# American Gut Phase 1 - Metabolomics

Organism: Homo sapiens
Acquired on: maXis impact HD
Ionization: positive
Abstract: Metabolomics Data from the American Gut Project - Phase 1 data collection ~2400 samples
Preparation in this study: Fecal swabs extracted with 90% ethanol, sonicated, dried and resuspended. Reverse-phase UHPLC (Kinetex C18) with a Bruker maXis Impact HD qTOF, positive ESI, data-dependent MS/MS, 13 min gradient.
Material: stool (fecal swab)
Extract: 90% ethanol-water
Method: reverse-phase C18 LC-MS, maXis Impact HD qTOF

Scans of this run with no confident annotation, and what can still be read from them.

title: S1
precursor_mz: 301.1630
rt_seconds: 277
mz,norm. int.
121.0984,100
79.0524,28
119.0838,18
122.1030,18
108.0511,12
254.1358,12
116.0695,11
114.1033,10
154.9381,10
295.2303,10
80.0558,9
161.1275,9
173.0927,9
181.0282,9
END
Ion formula C15H25O6+; adduct and structure open. A better scan would help confirm this. Much of the strong signal is not assigned to this ion.

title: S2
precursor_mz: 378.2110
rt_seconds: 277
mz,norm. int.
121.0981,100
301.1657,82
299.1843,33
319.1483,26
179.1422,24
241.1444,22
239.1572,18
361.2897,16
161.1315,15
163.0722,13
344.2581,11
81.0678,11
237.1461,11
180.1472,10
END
Ion formula C17H32NO8+; adduct and structure open. A better scan would help confirm this. Much of the strong signal is not assigned to this ion.

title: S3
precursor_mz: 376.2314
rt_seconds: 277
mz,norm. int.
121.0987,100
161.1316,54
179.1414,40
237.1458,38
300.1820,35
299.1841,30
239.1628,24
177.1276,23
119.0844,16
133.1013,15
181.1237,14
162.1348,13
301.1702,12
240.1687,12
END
Ion formula C18H34NO7+; adduct and structure open. A better scan would help confirm this.

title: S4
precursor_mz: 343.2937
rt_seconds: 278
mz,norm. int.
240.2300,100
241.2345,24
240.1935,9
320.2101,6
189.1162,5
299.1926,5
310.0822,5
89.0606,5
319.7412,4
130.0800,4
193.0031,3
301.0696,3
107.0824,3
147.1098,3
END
Ion formula C19H39N2O3+; adduct and structure open. A better scan would help confirm this.

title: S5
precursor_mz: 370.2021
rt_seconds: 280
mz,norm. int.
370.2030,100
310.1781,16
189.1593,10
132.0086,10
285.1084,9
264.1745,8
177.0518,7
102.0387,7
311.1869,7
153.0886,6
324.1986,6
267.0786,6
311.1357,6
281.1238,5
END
Ion formula probably C22H28NO4+.

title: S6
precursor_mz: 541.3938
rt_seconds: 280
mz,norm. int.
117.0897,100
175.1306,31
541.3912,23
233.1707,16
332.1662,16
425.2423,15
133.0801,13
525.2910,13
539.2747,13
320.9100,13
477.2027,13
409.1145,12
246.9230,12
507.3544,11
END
Ion formula probably C27H57O10+.

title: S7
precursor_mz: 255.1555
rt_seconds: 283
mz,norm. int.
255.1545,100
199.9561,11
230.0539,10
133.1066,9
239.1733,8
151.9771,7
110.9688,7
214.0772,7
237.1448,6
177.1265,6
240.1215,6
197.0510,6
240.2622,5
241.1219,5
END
Ion formula probably C12H24NaO4+. A better scan would help confirm this.

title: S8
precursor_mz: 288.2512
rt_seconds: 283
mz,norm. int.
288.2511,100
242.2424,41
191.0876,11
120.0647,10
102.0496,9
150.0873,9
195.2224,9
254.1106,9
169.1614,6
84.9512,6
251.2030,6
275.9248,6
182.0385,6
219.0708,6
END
Ion formula C16H34NO3+; adduct and structure open. A better scan would help confirm this.
